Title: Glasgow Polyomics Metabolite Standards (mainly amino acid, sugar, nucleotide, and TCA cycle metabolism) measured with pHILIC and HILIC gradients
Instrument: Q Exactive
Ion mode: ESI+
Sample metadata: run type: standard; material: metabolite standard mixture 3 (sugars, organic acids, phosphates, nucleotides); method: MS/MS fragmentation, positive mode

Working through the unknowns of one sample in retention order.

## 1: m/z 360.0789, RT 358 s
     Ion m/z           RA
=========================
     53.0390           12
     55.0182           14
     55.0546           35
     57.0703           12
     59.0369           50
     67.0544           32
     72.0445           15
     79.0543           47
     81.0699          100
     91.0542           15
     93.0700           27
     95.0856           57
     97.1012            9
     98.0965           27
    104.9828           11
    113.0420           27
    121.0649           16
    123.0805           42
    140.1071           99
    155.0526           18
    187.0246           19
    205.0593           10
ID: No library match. No formula scored well. By mass alone: 140.1071 C8H14NO+, 123.0805 C8H11O+, 121.0649 C8H9O+, 98.0965 C6H12N+, 97.1012 C7H13+, 95.0856 C7H11+, 93.0700 C7H9+, 91.0542 C7H7+, 81.0699 C6H9+, 79.0543 C6H7+, 72.0445 C3H6NO+, 67.0544 C5H7+, 57.0703 C4H9+, 55.0546 C4H7+, 55.0182 C3H3O+, 53.0390 C4H5+. Commonly read as 91.0542 (benzyl or tropylium), though other structures fit.

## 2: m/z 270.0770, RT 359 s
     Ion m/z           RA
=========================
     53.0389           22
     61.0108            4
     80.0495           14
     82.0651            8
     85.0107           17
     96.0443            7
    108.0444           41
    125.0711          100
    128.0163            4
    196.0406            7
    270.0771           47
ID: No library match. No formula scored well. By mass alone: 125.0711 C6H9N2O+, 108.0444 C6H6NO+, 96.0443 C5H6NO+, 82.0651 C5H8N+, 80.0495 C5H6N+, 53.0389 C4H5+.

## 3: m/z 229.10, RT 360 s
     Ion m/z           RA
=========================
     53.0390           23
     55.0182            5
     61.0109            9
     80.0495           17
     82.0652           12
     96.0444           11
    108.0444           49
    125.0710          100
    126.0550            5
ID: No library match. No formula scored well. By mass alone: 125.0710 C6H9N2O+, 108.0444 C6H6NO+, 96.0444 C5H6NO+, 82.0652 C5H8N+, 80.0495 C5H6N+, 53.0390 C4H5+.

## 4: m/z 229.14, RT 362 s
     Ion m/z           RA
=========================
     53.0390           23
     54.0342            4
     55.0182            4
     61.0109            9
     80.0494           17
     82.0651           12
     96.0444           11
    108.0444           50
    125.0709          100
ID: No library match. No formula scored well.

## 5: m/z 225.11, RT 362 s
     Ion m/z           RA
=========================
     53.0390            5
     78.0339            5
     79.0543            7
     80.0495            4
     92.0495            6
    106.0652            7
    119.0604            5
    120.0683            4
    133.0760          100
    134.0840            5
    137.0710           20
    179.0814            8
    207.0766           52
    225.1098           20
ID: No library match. No formula scored well. By mass alone: 133.0760 C8H9N2+, 106.0652 C7H8N+, 92.0495 C6H6N+, 78.0339 C5H4N+.

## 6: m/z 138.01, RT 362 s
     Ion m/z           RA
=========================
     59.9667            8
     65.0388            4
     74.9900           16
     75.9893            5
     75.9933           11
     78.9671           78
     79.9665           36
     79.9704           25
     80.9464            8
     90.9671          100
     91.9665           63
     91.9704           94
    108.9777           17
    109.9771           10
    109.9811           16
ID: Reads as inorganic or metal-containing ion.

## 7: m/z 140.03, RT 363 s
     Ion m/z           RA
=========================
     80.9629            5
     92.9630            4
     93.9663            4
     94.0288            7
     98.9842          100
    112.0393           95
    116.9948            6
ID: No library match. No formula scored well.

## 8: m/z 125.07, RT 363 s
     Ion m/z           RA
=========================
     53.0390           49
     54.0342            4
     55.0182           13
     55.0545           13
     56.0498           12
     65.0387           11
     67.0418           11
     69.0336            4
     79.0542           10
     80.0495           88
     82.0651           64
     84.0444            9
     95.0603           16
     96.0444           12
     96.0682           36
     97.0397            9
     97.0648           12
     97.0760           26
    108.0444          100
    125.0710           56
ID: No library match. No formula scored well. By mass alone: 108.0444 C6H6NO+, 97.0760 C5H9N2+, 97.0648 C6H9O+, 97.0397 C4H5N2O+, 96.0444 C5H6NO+, 95.0603 C5H7N2+, 84.0444 C4H6NO+, 82.0651 C5H8N+, 80.0495 C5H6N+, 79.0542 C6H7+, 65.0387 C5H5+, 56.0498 C3H6N+, 55.0545 C4H7+, 55.0182 C3H3O+, 53.0390 C4H5+.

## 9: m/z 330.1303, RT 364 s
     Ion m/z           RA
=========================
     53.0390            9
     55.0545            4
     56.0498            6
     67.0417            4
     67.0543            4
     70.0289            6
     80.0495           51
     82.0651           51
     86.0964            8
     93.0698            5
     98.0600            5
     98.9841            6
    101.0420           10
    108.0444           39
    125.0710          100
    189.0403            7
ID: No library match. No formula scored well. By mass alone: 125.0710 C6H9N2O+, 108.0444 C6H6NO+, 98.0600 C5H8NO+, 86.0964 C5H12N+, 82.0651 C5H8N+, 80.0495 C5H6N+, 70.0289 C3H4NO+, 56.0498 C3H6N+, 53.0390 C4H5+.

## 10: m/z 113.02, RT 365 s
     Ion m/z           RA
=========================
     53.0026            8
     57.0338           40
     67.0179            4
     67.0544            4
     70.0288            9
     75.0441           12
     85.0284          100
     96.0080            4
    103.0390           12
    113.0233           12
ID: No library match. No formula scored well. By mass alone: 57.0338 C3H5O+.

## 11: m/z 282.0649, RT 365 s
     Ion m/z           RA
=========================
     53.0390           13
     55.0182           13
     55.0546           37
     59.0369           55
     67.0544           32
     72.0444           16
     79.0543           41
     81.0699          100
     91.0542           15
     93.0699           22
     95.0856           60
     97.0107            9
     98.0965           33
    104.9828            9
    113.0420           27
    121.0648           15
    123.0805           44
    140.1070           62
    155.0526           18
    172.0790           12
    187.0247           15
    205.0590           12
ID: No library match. No formula scored well. By mass alone: 140.1070 C8H14NO+, 123.0805 C8H11O+, 121.0648 C8H9O+, 98.0965 C6H12N+, 95.0856 C7H11+, 93.0699 C7H9+, 91.0542 C7H7+, 81.0699 C6H9+, 79.0543 C6H7+, 72.0444 C3H6NO+, 67.0544 C5H7+, 55.0546 C4H7+, 55.0182 C3H3O+, 53.0390 C4H5+.

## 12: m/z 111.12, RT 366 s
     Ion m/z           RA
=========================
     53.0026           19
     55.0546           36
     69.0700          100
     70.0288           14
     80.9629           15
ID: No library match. No formula scored well.

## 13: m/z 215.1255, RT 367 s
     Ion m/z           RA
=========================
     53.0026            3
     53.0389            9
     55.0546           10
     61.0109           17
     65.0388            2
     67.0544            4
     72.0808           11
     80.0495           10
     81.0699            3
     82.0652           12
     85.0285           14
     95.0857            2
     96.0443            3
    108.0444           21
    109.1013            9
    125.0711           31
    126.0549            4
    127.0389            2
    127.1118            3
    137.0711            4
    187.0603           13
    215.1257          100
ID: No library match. No formula scored well. By mass alone: 82.0652 C5H8N+, 80.0495 C5H6N+, 72.0808 C4H10N+.

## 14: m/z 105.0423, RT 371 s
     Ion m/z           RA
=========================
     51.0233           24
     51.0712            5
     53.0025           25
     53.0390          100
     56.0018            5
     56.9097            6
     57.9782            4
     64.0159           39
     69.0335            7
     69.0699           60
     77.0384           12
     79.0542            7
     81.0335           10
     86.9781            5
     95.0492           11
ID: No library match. No formula scored well. By mass alone: 53.0390 C4H5+, 51.0233 C4H3+.

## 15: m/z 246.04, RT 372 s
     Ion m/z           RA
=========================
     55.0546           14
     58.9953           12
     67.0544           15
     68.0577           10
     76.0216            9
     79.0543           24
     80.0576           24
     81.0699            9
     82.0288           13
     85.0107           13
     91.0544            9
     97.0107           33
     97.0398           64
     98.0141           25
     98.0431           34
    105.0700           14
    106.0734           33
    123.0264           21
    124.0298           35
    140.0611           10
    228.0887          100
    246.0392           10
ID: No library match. No formula scored well. By mass alone: 97.0398 C4H5N2O+, 82.0288 C4H4NO+.

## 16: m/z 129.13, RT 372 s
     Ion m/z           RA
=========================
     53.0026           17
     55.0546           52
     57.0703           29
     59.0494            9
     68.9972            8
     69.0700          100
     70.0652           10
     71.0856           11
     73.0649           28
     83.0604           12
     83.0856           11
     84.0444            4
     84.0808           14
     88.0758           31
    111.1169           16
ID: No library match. No formula scored well.

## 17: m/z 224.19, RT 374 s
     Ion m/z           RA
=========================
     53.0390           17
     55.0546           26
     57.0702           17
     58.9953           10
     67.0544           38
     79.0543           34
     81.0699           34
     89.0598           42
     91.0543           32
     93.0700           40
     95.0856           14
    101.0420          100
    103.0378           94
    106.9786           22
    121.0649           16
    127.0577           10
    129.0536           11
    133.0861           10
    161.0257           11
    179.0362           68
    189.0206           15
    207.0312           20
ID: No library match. No formula scored well.

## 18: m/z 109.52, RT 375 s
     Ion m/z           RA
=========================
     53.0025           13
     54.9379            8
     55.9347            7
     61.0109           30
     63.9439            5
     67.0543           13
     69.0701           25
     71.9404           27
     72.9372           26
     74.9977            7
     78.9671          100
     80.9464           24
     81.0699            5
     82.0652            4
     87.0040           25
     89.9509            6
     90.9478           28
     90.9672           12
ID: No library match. No formula scored well.

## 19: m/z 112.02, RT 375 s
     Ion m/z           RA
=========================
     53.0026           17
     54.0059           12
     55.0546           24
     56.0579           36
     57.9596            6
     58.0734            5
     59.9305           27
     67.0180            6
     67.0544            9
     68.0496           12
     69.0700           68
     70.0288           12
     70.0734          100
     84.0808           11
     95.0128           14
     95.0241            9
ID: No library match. No formula scored well.

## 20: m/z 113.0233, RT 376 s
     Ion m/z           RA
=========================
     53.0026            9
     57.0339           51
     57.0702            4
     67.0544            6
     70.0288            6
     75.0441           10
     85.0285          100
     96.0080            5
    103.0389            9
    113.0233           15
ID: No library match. No formula scored well. By mass alone: 85.0285 C4H5O2+, 57.0339 C3H5O+.

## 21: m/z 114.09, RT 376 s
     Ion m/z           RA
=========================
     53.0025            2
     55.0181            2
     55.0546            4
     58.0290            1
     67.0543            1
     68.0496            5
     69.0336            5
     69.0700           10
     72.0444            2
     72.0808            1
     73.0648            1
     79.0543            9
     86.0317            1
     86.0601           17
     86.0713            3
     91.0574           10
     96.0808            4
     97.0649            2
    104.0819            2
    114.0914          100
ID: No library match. No formula scored well. By mass alone: 97.0649 C6H9O+, 96.0808 C6H10N+, 86.0713 C3H8N3+, 86.0601 C4H8NO+, 73.0648 C4H9O+, 72.0808 C4H10N+, 72.0444 C3H6NO+, 69.0700 C5H9+, 69.0336 C4H5O+, 68.0496 C4H6N+, 67.0543 C5H7+, 55.0546 C4H7+, 55.0181 C3H3O+.

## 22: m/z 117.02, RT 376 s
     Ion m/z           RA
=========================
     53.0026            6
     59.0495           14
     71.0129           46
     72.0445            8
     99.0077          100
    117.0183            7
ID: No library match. No formula scored well. By mass alone: 99.0077 C4H3O3+, 71.0129 C3H3O2+.
